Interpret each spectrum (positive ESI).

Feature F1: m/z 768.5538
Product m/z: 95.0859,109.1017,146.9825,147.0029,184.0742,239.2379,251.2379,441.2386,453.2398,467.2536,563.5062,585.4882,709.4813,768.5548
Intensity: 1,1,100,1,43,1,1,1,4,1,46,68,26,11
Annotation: C41H80NNaO8P+; most likely C41H80NO8P as [M+Na]+. No structure assigned. Class: Glycerophospholipids. Confidence 0.74. Retention time: 19.7 min.
Peaks:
768.5548 C41H80NNaO8P+ precursor
709.4813 C38H71NaO8P+ (C3H9N lost)
585.4882 C36H66NaO4+
563.5062 C36H67O4+
146.9825 C2H5NaO4P+

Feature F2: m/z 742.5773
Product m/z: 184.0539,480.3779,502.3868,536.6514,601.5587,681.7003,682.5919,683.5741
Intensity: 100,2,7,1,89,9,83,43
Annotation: Probably PC O-34:3, C42H80NO7P, as [M+H]+. A better scan would help confirm this. Confidence 0.71. Retention time: 20.2 min.
Peaks:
601.5587 C40H73O3+

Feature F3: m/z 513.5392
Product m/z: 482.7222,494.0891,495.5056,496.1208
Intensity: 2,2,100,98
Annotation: Reads as inorganic or metal-containing ion. A better scan would help confirm this. Confidence 0.78. Retention time: 19.8 min.

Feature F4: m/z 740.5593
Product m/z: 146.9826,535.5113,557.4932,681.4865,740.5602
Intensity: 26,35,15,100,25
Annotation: A weak lead: PC O-32:1, C40H80NO7P, [M+Na]+. Confidence 0.55. Retention time: 19.9 min.
Peaks:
740.5602 C40H80NNaO7P+ precursor
681.4865 C37H71NaO7P+ (C3H9N lost)
557.4932 C35H66NaO3+
535.5113 C35H67O3+
146.9826 C2H5NaO4P+

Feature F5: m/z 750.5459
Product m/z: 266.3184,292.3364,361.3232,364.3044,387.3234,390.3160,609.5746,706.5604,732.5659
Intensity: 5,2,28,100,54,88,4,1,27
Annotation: Best ion formula, uncertain: C43H77NO7P+. A better scan would help confirm this. Retention time: 20.4 min.

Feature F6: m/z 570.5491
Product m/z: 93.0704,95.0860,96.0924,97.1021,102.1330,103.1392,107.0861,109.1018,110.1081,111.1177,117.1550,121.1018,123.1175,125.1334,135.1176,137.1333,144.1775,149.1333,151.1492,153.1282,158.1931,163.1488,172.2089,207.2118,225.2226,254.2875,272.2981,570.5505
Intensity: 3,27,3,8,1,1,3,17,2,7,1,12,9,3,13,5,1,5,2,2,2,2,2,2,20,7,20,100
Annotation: Low-mass fragments fit 163.1488 C12H19+, 153.1282 C10H17O+, 151.1492 C11H19+, 149.1333 C11H17+, 137.1333 C10H17+, 135.1176 C10H15+, 125.1334 C9H17+, 123.1175 C9H15+, 121.1018 C9H13+, 111.1177 C8H15+, 109.1018 C8H13+, 107.0861 C8H11+, 97.1021 C7H13+, 95.0860 C7H11+, 93.0704 C7H9+. Formula: undetermined. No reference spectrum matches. Retention time: 20.0 min.

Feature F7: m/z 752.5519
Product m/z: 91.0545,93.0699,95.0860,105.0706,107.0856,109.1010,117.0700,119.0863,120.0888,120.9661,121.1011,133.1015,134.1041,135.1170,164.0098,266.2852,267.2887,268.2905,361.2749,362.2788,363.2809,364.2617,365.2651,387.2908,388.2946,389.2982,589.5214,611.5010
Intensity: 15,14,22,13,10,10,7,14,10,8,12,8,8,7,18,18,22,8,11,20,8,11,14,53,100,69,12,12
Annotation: Low-mass fragments fit 135.1170 C10H15+, 133.1015 C10H13+, 119.0863 C9H11+, 117.0700 C9H9+, 107.0856 C8H11+, 105.0706 C8H9+, 95.0860 C7H11+, 93.0699 C7H9+, 91.0545 C7H7+. Formula: undetermined. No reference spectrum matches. Retention time: 20.4 min.

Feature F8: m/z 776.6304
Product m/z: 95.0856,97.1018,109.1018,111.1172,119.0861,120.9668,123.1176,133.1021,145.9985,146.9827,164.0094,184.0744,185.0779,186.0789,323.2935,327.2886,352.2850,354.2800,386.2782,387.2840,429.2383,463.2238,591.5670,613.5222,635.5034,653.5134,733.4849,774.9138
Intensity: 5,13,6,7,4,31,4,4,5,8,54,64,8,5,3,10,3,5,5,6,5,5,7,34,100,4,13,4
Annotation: Low-mass fragments fit 111.1172 C8H15+, 109.1018 C8H13+, 97.1018 C7H13+, 95.0856 C7H11+. Formula: undetermined. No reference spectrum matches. Retention time: 20.3 min.

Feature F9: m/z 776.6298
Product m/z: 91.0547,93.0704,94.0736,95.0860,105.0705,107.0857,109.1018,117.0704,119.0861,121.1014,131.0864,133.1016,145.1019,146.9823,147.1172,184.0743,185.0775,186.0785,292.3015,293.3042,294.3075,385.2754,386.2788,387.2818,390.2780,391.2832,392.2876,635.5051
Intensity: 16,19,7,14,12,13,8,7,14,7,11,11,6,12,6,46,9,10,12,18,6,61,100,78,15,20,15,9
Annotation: Low-mass fragments fit 147.1172 C11H15+, 145.1019 C11H13+, 133.1016 C10H13+, 131.0864 C10H11+, 121.1014 C9H13+, 119.0861 C9H11+, 117.0704 C9H9+, 109.1018 C8H13+, 107.0857 C8H11+, 105.0705 C8H9+, 95.0860 C7H11+, 93.0704 C7H9+, 91.0547 C7H7+. Often a marker: 91.0547 (benzyl or tropylium); isomers are possible. Formula: undetermined. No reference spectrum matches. Retention time: 20.0 min.

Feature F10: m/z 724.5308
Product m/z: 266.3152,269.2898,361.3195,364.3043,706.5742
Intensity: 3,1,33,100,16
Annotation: Ion formula C41H75NO7P+; adduct and structure open. A better scan would help confirm this. Retention time: 20.4 min.

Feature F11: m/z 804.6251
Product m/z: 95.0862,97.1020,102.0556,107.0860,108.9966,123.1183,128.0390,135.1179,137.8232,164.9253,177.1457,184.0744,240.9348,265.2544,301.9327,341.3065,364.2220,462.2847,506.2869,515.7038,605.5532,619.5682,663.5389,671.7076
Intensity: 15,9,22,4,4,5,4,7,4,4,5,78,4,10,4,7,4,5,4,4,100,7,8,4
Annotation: Low-mass fragments fit 135.1179 C10H15+, 102.0556 C4H8NO2+, 97.1020 C7H13+, 95.0862 C7H11+. Formula: undetermined. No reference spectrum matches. Retention time: 19.7 min.

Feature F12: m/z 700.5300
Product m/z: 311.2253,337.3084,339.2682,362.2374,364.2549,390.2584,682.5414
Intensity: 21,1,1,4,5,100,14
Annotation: Best ion formula, uncertain: C39H75NO7P+. A better scan would help confirm this. Retention time: 20.5 min.

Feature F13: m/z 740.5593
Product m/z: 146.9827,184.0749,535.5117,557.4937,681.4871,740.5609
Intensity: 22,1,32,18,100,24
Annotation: A weak lead: PC O-32:1, C40H80NO7P, [M+Na]+. Confidence 0.55. Retention time: 20.3 min.
Peaks:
740.5609 C40H80NNaO7P+ precursor
681.4871 C37H71NaO7P+ (C3H9N lost)
535.5117 C35H67O3+
146.9827 C2H5NaO4P+

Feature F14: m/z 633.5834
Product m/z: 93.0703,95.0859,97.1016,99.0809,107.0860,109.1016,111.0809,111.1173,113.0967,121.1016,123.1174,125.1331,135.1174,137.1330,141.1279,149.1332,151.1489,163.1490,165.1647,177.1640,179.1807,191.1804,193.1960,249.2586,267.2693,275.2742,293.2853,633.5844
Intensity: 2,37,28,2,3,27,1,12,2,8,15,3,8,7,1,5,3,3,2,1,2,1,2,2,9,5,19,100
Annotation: Best ion formula, uncertain: C41H77O4+. Confidence 0.81. Retention time: 20.5 min.
Peaks:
633.5844 C41H77O4+ precursor
293.2853 C20H37O+
275.2742 C20H35+
267.2693 C18H35O+
249.2586 C18H33+
193.1960 C14H25+
179.1807 C13H23+
165.1647 C12H21+
163.1490 C12H19+
151.1489 C11H19+
149.1332 C11H17+
137.1330 C10H17+
135.1174 C10H15+
125.1331 C9H17+
123.1174 C9H15+
121.1016 C9H13+
113.0967 C7H13O+
111.1173 C8H15+
109.1016 C8H13+
107.0860 C8H11+
99.0809 C6H11O+
97.1016 C7H13+
95.0859 C7H11+
93.0703 C7H9+

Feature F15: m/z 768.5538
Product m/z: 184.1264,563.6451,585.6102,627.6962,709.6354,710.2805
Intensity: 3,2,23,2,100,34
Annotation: Best ion formula, uncertain: C41H80NNaO8P+. A better scan would help confirm this. Much of the strong signal is not assigned to this ion. Retention time: 19.7 min.

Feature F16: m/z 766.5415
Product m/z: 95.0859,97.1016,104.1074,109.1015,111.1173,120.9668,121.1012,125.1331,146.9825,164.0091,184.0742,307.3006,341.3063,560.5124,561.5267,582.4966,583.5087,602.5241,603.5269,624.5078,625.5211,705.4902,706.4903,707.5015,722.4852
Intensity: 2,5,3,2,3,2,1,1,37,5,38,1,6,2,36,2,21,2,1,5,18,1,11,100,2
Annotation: Ion formula C43H77NO8P+; adduct and structure open. Retention time: 20.2 min.

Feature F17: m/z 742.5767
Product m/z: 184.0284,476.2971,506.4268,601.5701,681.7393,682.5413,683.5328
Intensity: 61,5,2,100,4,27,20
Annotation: Best ion formula, uncertain: C42H81NO7P+. Confidence 0.51. Retention time: 19.9 min.
Peaks:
601.5701 C37H78O3P+
184.0284 C8H9O3P+•

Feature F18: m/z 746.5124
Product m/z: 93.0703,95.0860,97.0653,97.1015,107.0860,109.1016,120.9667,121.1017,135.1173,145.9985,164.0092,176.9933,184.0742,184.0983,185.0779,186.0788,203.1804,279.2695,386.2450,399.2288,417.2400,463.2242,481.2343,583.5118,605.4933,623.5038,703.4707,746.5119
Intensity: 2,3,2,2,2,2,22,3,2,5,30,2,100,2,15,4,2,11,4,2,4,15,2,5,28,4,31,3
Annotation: Best ion formula, uncertain: C41H74NNaO7P+. Class: Glycerophospholipids. Confidence 0.72. Retention time: 20.3 min.
Peaks:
746.5119 C41H74NNaO7P+ precursor
703.4707 C39H69NaO7P+ (C2H5N lost)
605.4933 C39H66NaO3+
583.5118 C39H67O3+
463.2242 C23H37NaO6P+
279.2695 C19H35O+
164.0092 C2H8NNaO4P+
145.9985 C2H6NNaO3P+

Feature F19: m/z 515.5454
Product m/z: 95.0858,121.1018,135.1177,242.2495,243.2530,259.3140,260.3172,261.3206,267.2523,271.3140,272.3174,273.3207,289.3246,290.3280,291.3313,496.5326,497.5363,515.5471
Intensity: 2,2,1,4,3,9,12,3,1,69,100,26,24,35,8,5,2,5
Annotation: Reads as inorganic or metal-containing ion. A better scan would help confirm this. Confidence 0.78. Retention time: 19.9 min.

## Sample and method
Source: Homo sapiens
Mass spectrometer: LTQ Orbitrap Velos
Preparation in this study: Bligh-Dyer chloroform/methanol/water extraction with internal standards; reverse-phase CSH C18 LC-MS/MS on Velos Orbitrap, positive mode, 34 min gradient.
Strain: HEK293T
Time: 48 h
Material: cells
Treatment: viral protein NSP5 C145A mutant plasmid
Dataset: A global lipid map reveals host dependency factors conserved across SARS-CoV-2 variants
